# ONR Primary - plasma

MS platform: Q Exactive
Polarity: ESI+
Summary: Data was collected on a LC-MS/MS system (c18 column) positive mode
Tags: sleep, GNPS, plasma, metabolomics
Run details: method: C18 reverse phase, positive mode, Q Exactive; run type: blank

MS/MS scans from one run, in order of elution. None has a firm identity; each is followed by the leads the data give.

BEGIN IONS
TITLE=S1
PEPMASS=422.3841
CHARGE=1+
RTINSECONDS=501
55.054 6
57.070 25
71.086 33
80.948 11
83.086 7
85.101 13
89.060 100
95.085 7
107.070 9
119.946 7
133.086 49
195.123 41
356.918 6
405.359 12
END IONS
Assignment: Losses from the precursor: NH3 to 405.359. Main product ions: 195.123 C8H19O5+, 85.101 C6H13+, 71.086 C5H11+, 57.070 C4H9+. [M+NH4]+ of C23H48O5; a weak lead is 2-[2-[2-(2-pentadecoxyethoxy)ethoxy]ethoxy]ethanol, CCCCCCCCCCCCCCCOCCOCCOCCOCCO or something close to it. Likely class: Organooxygen compounds.
Ranked candidates for C23H48O5 [M+NH4]+: 2-[2-[2-(2-pentadecoxyethoxy)ethoxy]ethoxy]ethanol, CCCCCCCCCCCCCCCOCCOCCOCCOCCO 0.70; not listed 0.30

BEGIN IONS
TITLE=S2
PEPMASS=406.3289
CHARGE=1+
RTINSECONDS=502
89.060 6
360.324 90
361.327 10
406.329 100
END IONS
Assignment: Losses from the precursor: CH2O2 to 360.324. Best ion formula, uncertain: C23H45NNaO3+. Another ion of the same compound would help confirm this.

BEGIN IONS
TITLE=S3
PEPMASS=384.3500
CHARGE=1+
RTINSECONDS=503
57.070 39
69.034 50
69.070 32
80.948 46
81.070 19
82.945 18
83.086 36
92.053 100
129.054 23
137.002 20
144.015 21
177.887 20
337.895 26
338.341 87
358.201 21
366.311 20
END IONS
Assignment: Small ions: 83.086 C6H11+, 69.034 C4H5O+, 57.070 C4H9+.

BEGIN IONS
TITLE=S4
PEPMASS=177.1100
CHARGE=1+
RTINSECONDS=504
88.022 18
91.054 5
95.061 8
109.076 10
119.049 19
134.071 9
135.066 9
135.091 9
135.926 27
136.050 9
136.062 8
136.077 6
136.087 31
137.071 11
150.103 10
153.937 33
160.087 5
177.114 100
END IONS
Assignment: Small ions: 109.076 C6H9N2+, 95.061 C5H7N2+.

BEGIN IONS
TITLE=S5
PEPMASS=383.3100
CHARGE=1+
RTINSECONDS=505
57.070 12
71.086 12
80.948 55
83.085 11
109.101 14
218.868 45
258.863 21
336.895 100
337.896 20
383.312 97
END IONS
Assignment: Small ions: 109.101 C8H13+, 71.086 C5H11+, 57.070 C4H9+.

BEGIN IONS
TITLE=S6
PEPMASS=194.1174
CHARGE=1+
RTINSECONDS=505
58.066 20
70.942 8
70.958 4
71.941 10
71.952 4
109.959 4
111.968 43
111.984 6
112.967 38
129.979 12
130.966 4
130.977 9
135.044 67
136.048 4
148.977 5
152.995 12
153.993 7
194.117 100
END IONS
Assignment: Losses from the precursor: C3H9N to 135.044. Peaks explained: 135.044 C8H7O2+, 58.066 C3H8N+. [M]+ of C11H16NO2; best candidate, uncertain: (4-carboxyphenyl)methyl-trimethylazanium, C[N+](C)(C)Cc1ccc(C(=O)O)cc1.

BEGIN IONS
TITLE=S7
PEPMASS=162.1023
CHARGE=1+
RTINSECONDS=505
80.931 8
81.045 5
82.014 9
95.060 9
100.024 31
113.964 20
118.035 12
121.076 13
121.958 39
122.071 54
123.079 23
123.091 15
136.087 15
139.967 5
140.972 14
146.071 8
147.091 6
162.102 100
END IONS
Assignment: Peaks explained: 123.091 C7H11N2+, 122.071 C6H8N3+. Best ion formula, uncertain: C9H12N3+.

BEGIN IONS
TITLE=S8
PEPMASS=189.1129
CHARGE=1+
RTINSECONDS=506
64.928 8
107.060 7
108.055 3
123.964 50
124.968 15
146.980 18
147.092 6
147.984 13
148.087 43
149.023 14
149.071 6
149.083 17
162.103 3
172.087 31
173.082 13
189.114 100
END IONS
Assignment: Losses from the precursor: NH3 to 172.087. Best ion formula, uncertain: C10H13N4+. This spectrum alone may not be enough to confirm it.

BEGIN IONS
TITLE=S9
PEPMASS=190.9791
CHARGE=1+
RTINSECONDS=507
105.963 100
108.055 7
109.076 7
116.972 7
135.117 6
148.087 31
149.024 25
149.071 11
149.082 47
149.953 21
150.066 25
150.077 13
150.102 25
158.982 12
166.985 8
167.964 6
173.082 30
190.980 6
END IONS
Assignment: Likely inorganic or metal-containing ion. This scan alone may not settle the call.

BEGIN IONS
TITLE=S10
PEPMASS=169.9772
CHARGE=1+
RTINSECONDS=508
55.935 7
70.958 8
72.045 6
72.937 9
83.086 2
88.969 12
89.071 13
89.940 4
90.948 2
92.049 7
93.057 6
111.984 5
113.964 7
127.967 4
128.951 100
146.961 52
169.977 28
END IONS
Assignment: Likely inorganic or metal-containing ion.

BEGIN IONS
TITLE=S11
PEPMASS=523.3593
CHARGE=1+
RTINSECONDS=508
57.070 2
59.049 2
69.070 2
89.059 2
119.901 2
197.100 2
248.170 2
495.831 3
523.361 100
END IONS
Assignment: Ion formula C28H52NaO7+; adduct and structure open. This scan alone may not settle the call.

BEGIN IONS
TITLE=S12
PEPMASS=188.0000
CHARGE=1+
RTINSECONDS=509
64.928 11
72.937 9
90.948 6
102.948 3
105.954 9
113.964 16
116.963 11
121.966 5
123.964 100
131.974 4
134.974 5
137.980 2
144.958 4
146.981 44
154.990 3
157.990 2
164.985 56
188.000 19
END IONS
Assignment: Likely inorganic or metal-containing ion.

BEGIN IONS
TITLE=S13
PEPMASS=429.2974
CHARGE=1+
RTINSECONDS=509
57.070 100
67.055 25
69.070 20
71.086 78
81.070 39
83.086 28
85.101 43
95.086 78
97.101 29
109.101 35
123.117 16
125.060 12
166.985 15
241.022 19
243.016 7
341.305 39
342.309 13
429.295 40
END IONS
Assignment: Small ions: 95.086 C7H11+, 71.086 C5H11+, 57.070 C4H9+. Candidate ion formulas, none certain: C25H42NaO4+ (score 0.39, explains 83%).

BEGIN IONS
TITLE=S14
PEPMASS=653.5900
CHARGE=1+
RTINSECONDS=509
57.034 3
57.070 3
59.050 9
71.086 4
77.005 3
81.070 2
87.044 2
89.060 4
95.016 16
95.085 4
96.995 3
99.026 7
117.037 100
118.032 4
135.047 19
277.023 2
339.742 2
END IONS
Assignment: Small ions: 59.050 C3H7O+. Candidate ion formulas, none certain: C41H81O3S+ (score 0.17, explains 86%).

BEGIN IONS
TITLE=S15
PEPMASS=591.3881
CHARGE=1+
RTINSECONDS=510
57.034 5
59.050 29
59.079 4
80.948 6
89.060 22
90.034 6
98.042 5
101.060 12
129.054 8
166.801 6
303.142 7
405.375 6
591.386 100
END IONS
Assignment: Best ion formula, uncertain: C34H55O8+. This scan alone may not settle the call.

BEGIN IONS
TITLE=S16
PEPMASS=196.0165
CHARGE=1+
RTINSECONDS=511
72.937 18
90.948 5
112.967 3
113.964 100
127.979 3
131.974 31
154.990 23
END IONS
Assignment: Likely inorganic or metal-containing ion.

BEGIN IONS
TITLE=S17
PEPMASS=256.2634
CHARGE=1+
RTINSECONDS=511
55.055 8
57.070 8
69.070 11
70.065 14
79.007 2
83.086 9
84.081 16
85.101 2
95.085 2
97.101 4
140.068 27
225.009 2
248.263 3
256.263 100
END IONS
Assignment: Fragment formulas: 84.081 C5H10N+, 70.065 C4H8N+. Ion formula C16H34NO+; adduct and structure open.

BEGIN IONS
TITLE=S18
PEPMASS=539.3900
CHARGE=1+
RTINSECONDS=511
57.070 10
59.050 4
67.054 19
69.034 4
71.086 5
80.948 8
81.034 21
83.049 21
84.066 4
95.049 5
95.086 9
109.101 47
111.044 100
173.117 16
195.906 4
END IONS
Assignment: Small ions: 111.044 C6H7O2+, 109.101 C8H13+, 81.034 C5H5O+. Candidate ion formulas, none certain: C26H55N2O9+ (score 0.15, explains 88%); C38H51O2+ (score 0.11, explains 81%).

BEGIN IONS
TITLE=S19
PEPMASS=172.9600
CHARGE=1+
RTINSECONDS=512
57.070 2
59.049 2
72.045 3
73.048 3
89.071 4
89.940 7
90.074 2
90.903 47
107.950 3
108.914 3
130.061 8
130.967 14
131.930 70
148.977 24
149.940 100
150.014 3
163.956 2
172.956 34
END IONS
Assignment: Likely inorganic or metal-containing ion.

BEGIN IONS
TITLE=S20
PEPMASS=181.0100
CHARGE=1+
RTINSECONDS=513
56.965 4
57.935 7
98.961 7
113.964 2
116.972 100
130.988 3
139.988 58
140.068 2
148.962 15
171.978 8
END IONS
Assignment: Likely inorganic or metal-containing ion.

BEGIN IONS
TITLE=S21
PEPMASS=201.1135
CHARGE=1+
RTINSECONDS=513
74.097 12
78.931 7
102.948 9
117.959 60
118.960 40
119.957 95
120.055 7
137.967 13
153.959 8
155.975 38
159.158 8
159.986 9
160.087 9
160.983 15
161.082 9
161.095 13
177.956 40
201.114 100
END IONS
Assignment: Likely inorganic or metal-containing ion.

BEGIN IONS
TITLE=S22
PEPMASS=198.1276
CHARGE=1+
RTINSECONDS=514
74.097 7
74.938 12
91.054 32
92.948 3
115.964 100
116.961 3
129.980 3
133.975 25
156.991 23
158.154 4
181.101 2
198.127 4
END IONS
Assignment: Ion formula C14H16N+; adduct and structure open. Some main peaks are unassigned, so the spectrum may be mixed.

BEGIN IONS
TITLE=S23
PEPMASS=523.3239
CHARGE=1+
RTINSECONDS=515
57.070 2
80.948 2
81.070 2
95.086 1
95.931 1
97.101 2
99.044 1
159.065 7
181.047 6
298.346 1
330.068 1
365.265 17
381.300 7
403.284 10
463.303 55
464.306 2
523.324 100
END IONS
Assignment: Losses from the precursor: C2H4O2 to 463.303. Peaks explained: 463.303 C25H44NaO6+, 365.265 C20H38NaO4+. Likely formula C27H48O8 ([M+Na]+, ion C27H48NaO8+).
Ranked candidates for C27H48O8 [M+Na]+: 2,3-diacetyloxypropyl 12-acetyloxyoctadecanoate, CCCCCCC(CCCCCCCCCCC(=O)OCC(COC(C)=O)OC(C)=O)OC(C)=O 0.30; 1,3-diacetyloxypropan-2-yl 12-acetyloxyoctadecanoate, CCCCCCC(CCCCCCCCCCC(=O)OC(COC(C)=O)COC(C)=O)OC(C)=O 0.13; CCCCCCCC(CCCCCCCCCC(=O)OCC(COC(C)=O)OC(C)=O)OC(C)=O 0.10; 2,3-diacetyloxypropyl 10-acetyloxyoctadecanoate, CCCCCCCCC(CCCCCCCCC(=O)OCC(COC(C)=O)OC(C)=O)OC(C)=O 0.05; 2,3-diacetyloxypropyl 3-acetyloxyoctadecanoate, CCCCCCCCCCCCCCCC(CC(=O)OCC(COC(C)=O)OC(C)=O)OC(C)=O 0.04; not listed 0.38

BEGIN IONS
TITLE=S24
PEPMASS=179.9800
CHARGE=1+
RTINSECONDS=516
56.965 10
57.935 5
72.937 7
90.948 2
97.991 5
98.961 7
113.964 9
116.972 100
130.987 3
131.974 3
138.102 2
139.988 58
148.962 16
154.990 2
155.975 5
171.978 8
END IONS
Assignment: Likely inorganic or metal-containing ion.

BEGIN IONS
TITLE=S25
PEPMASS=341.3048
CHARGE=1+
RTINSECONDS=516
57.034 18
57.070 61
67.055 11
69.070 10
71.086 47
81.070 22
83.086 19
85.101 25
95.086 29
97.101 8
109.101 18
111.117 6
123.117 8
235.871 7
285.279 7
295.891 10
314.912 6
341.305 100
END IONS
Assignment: Tentatively the lipid MG 18:0 (C21H42O4, [M+H-H2O]+).
